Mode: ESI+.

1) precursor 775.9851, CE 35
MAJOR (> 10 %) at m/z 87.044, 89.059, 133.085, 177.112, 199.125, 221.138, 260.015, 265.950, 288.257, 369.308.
Unknown. The spectrum may be mixed. Eluted at 379 s.

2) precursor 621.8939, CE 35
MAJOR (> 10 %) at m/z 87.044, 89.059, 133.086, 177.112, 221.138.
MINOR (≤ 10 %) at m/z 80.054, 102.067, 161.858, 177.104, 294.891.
Unassigned. The spectrum may be mixed. Eluted at 375 s.

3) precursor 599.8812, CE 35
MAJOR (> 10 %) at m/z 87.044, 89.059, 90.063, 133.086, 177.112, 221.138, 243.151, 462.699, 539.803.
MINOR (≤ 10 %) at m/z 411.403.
No confident match or formula. The spectrum may be mixed. Eluted at 375 s.

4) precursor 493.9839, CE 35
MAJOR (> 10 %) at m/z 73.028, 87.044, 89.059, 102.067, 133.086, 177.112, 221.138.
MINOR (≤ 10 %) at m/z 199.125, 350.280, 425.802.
Not annotated. The spectrum may be mixed. Eluted at 376 s.

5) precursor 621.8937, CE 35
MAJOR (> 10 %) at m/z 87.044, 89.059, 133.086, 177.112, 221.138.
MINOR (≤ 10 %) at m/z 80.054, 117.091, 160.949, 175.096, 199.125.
No confident match or formula. The spectrum may be mixed. Eluted at 379 s.

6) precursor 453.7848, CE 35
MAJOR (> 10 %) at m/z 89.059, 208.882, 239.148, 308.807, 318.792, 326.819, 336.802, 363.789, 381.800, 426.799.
Likely inorganic or metal-containing ion. Estimated probability 0.80. Eluted at 376 s.

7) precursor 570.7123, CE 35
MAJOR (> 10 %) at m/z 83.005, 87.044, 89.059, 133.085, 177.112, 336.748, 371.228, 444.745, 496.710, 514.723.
Losses from the precursor: C2H2O3 to 496.710. Eluted at 374 s.

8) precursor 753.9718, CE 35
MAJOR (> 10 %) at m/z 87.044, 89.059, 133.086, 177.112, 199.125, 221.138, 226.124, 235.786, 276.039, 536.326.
No confident match or formula. The spectrum may be mixed. Eluted at 374 s.

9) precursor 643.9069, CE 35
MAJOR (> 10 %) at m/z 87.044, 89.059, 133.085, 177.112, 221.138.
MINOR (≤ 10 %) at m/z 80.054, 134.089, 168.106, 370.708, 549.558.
Unknown. The spectrum may be mixed. Eluted at 378 s.

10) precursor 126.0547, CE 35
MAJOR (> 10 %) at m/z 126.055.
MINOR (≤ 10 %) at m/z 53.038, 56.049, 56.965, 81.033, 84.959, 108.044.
Peaks explained: 108.044 C6H6NO+, 81.033 C5H5O+, 56.049 C3H6N+, 53.038 C4H5+. C6H8NO2+; most likely C6H7NO2 as [M+H]+. No structure assigned. Estimated probability 0.74. Eluted at 374 s.
Chance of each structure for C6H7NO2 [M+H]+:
  0.05 2-methyl-4H-1,4-oxazepin-5-one, CC1=CNC(=O)C=CO1
  0.04 5-hydroxy-2-methyl-3H-pyridin-4-one, CC1=NC=C(O)C(=O)C1
  0.03 5-hydroxy-6-methyl-3H-pyridin-4-one, CC1=C(O)C(=O)CC=N1
  0.88 something else

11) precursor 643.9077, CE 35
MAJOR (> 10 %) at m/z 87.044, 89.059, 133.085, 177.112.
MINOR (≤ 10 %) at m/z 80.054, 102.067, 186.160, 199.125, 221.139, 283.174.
Unknown. The spectrum may be mixed. Eluted at 375 s.

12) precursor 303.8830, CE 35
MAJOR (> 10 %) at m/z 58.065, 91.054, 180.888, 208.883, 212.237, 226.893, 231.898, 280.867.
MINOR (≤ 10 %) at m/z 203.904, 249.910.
Likely inorganic or metal-containing ion. Estimated probability 0.80. The spectrum may be mixed. Eluted at 376 s.

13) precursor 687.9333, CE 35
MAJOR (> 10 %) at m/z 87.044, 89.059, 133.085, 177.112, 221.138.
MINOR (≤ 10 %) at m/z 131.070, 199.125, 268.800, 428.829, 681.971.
No annotation. The spectrum may be mixed. Eluted at 378 s.

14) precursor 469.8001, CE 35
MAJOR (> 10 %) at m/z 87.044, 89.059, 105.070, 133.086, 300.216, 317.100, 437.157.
Unknown. The spectrum may be mixed. Eluted at 378 s.

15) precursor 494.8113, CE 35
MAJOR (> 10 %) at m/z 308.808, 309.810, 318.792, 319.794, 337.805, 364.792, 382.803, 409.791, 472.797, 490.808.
Likely inorganic or metal-containing ion. Estimated probability 0.80. Eluted at 377 s.

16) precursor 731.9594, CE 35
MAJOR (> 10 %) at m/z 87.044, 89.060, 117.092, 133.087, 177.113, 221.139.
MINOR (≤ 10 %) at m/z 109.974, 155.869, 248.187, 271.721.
Unassigned. The spectrum may be mixed. Eluted at 372 s.

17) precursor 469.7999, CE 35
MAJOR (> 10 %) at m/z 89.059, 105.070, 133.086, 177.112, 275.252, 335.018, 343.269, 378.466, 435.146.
No confident match or formula. Eluted at 373 s.

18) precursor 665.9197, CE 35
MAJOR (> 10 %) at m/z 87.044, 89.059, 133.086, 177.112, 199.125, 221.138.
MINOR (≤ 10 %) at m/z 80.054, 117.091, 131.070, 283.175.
Unknown. The spectrum may be mixed. Eluted at 375 s.

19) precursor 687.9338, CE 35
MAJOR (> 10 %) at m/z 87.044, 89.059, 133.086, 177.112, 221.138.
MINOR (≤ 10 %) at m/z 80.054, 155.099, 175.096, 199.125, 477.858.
Unassigned. The spectrum may be mixed. Eluted at 375 s.

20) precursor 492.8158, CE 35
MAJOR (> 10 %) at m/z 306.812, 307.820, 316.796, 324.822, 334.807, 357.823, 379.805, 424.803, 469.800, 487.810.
Likely inorganic or metal-containing ion. Estimated probability 0.80. Eluted at 377 s.

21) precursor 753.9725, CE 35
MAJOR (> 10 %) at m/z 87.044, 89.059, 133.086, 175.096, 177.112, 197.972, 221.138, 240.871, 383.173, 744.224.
Unknown. The spectrum may be mixed. Eluted at 378 s.

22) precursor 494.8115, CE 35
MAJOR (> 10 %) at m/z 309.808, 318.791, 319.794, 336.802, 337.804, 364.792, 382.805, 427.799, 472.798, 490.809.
Likely inorganic or metal-containing ion. Estimated probability 0.80. Eluted at 374 s.

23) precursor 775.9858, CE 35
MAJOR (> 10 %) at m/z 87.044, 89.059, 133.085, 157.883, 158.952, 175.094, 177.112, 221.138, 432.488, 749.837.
Unknown. The spectrum may be mixed. Eluted at 375 s.

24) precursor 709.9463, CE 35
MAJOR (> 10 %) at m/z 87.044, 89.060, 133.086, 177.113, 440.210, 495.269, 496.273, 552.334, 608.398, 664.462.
Unknown. The spectrum may be mixed. Eluted at 375 s.

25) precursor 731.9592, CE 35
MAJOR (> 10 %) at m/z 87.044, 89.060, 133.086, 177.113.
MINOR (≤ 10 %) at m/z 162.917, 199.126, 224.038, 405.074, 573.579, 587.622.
Unassigned. The spectrum may be mixed. Eluted at 379 s.

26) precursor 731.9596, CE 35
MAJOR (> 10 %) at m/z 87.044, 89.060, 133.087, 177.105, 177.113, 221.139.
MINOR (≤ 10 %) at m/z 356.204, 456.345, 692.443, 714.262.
No annotation. The spectrum may be mixed. Eluted at 376 s.

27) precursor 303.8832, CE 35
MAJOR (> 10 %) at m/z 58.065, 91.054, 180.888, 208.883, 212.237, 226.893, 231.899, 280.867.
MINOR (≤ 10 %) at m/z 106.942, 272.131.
Likely inorganic or metal-containing ion. This scan alone may not settle the call. Estimated probability 0.78. Eluted at 373 s.

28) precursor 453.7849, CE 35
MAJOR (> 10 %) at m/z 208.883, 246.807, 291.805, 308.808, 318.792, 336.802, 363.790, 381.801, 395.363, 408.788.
Likely inorganic or metal-containing ion. Estimated probability 0.80. Eluted at 373 s.

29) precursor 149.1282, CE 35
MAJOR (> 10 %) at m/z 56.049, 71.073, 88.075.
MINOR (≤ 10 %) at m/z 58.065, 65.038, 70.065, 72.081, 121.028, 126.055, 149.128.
C6H17N2O2+; most likely C6H16N2O2 as [M+H]+. No structure assigned. Estimated probability 0.89. Eluted at 373 s.
Chance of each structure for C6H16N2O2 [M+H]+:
  0.19 N,N,N',N'-tetramethylethane-1,2-diamine oxide, C[N+](C)([O-])CC[N+](C)(C)[O-] (in silico)
  0.08 N'-ethyl-N-methylpropane-1,3-diamine oxide, CC[NH+]([O-])CCC[NH+](C)[O-]
  0.07 N-ethyl-N-[2-[ethyl(hydroxy)amino]ethyl]hydroxylamine, CCN(O)CCN(O)CC
  0.66 something else

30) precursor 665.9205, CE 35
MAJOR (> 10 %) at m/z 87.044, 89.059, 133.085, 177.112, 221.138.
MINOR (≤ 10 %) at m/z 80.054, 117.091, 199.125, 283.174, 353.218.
No confident match or formula. The spectrum may be mixed. Eluted at 378 s.

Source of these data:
Acquired on: Obitrap ID-X Tribrid
Study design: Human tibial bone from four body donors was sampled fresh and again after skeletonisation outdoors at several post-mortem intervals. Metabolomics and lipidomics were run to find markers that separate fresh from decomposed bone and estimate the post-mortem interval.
Method: HILIC, positive ESI, metabolomics
Run type: blank
Data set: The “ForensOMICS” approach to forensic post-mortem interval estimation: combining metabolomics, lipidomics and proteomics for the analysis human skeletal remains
